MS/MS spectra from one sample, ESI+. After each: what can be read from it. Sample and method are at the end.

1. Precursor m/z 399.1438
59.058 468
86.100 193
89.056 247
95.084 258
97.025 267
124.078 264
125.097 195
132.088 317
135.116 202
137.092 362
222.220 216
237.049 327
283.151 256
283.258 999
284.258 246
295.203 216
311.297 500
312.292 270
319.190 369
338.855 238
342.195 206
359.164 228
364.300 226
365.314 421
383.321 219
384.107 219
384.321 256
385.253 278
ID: Small ions: 135.116 C10H15+, 125.097 C8H13O+. No confident formula. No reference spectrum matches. It comes off at 1047 s.

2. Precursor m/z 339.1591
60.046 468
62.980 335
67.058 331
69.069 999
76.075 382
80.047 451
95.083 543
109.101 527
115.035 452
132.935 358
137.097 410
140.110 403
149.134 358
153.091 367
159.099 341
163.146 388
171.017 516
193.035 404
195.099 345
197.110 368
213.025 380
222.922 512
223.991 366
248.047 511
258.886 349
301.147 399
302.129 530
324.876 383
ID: Best ion formula, uncertain: C21H23O4+. Some main peaks are unassigned, so the spectrum may be mixed. It comes off at 1042 s.

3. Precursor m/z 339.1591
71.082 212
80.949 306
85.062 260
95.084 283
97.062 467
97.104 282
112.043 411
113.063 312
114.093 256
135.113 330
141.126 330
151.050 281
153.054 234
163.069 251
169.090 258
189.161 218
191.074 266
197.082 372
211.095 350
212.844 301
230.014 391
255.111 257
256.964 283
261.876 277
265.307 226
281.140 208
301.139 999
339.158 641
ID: Best ion formula, uncertain: C21H23O4+. This scan alone may not settle the call. Some main peaks are unassigned, so the spectrum may be mixed. It comes off at 1049 s.

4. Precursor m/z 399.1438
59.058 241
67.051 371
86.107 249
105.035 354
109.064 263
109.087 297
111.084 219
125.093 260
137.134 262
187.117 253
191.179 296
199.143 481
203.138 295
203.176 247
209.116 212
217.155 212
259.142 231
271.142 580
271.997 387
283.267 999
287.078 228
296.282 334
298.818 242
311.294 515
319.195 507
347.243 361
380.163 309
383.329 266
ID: No confident formula. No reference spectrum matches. It comes off at 1037 s.

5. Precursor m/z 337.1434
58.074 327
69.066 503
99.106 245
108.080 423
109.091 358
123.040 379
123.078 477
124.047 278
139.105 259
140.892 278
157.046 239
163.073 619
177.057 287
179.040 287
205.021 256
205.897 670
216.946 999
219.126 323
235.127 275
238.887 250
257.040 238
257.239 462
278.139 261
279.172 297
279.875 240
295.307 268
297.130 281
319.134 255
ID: Small ions: 108.080 C7H10N+. No confident formula. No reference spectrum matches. It comes off at 1032 s.

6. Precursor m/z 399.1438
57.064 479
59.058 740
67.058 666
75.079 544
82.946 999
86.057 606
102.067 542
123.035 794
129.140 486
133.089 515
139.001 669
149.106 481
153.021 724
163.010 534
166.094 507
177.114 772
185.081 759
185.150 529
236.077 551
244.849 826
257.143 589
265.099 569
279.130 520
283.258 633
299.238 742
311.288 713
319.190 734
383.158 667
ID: Best ion formula, uncertain: C22H23O7+. Some main peaks are unassigned, so the spectrum may be mixed. It comes off at 1054 s.

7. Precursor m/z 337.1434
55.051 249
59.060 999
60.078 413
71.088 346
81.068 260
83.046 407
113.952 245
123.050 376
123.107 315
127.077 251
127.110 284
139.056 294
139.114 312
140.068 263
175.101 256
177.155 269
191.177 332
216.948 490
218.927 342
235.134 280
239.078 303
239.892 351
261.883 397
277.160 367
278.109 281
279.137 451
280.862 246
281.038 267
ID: Small ions: 59.060 C2H7N2+. No confident formula. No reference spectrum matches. It comes off at 1028 s.

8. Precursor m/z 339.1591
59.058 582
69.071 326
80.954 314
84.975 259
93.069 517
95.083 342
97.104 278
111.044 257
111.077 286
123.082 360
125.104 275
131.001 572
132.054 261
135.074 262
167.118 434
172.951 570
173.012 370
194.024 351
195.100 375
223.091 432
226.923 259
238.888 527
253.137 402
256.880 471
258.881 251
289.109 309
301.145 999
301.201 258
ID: Small ions: 167.118 C9H15N2O+, 111.044 C6H7O2+, 93.069 C7H9+, 69.071 C5H9+. No confident formula. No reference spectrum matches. It comes off at 1056 s.

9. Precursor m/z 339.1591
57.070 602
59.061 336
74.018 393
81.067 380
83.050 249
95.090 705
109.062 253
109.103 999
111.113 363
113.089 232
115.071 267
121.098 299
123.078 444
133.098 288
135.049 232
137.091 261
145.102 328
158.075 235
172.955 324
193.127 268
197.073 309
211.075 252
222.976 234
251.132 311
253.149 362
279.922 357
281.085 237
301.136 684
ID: Best ion formula, uncertain: C21H23O4+. This scan alone may not settle the call. Some main peaks are unassigned, so the spectrum may be mixed. It comes off at 1045 s.

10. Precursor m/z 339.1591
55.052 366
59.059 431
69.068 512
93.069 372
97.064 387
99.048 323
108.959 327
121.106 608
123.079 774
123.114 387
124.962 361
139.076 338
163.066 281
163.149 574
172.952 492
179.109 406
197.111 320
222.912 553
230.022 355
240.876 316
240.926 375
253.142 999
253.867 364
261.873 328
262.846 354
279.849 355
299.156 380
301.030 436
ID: Small ions: 139.076 C8H11O2+, 93.069 C7H9+. No confident formula. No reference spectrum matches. It comes off at 1024 s.

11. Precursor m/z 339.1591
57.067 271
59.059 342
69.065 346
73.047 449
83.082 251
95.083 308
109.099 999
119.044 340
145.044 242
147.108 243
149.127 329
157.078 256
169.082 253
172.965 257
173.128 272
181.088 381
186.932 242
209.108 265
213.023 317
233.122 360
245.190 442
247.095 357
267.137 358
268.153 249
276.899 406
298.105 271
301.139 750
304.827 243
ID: Best ion formula, uncertain: C21H23O4+. This scan alone may not settle the call. Some main peaks are unassigned, so the spectrum may be mixed. It comes off at 1052 s.

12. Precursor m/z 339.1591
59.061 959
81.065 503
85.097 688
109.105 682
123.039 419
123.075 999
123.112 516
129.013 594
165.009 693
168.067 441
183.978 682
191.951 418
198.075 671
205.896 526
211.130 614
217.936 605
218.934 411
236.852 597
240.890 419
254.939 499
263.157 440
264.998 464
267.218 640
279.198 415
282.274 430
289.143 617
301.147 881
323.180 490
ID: Best ion formula, uncertain: C21H23O4+. This scan alone may not settle the call. Some main peaks are unassigned, so the spectrum may be mixed. It comes off at 1031 s.

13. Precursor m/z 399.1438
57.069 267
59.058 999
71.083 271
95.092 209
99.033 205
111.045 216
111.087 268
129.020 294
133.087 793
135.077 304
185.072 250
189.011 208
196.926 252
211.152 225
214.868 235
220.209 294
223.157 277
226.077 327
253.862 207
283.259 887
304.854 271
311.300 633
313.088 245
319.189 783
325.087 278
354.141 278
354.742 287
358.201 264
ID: Small ions: 57.069 C4H9+. No confident formula. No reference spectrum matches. It comes off at 1044 s.

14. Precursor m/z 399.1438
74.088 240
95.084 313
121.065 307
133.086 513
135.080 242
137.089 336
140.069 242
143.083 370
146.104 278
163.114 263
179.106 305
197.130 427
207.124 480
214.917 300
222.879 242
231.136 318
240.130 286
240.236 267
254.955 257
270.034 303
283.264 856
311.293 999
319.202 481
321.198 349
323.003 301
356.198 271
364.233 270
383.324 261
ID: Small ions: 121.065 C8H9O+, 95.084 C7H11+. No confident formula. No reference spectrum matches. It comes off at 1061 s.

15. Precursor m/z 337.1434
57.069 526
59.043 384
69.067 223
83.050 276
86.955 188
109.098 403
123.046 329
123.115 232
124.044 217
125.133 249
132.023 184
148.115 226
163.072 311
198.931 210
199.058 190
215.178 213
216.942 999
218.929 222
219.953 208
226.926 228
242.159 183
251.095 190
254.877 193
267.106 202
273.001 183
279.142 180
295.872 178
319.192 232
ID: Small ions: 125.133 C9H17+, 83.050 C5H7O+. No confident formula. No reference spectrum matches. It comes off at 1046 s.

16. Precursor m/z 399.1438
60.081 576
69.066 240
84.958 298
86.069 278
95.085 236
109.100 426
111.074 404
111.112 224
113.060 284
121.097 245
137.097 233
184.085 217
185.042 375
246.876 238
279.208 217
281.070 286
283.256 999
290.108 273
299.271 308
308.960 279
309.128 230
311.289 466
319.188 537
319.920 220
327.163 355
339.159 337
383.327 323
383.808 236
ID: Small ions: 137.097 C9H13O+, 121.097 C4H13N2O2+, 113.060 C6H9O2+, 109.100 C8H13+, 95.085 C7H11+, 60.081 C3H10N+. No confident formula. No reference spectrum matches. It comes off at 1058 s.

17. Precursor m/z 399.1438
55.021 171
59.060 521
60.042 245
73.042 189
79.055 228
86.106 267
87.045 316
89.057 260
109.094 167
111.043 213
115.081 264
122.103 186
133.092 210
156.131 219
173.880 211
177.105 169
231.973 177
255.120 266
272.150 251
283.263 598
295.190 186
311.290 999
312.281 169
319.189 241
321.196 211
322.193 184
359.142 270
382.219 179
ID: Small ions: 59.060 C2H7N2+. No confident formula. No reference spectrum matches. It comes off at 1029 s.

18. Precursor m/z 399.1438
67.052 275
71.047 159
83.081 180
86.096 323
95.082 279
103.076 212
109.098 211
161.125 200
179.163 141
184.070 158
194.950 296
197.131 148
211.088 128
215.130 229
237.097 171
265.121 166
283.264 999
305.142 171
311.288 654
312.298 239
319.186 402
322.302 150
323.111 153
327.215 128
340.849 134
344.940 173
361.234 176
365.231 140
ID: Mass differences fit SO3 to 319.186. Small ions: 86.096 C5H12N+. No confident formula. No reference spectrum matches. It comes off at 1040 s.

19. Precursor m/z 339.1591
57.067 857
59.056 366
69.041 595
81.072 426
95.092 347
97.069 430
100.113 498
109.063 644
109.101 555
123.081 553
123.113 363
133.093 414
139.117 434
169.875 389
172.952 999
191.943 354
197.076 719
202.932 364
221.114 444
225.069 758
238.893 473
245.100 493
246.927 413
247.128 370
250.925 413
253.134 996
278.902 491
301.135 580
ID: Best ion formula, uncertain: C21H23O4+. This scan alone may not settle the call. Some main peaks are unassigned, so the spectrum may be mixed. It comes off at 1038 s.

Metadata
Source: Homo sapiens
Mass spectrometer: 6520 Quadrupole Time-of-Flight LC/MS
Preparation in this study: Curcumin incubated with human liver microsomes in vitro; analysed by LC-QTOF MS on an Agilent 6520.
Study design: In vitro metabolism of curcumin by human liver microsomes, analysed by LC-MS to detect curcumin metabolites.
Material: human liver microsomes
Setting: in vitro incubation
Treatment: curcumin
Dataset: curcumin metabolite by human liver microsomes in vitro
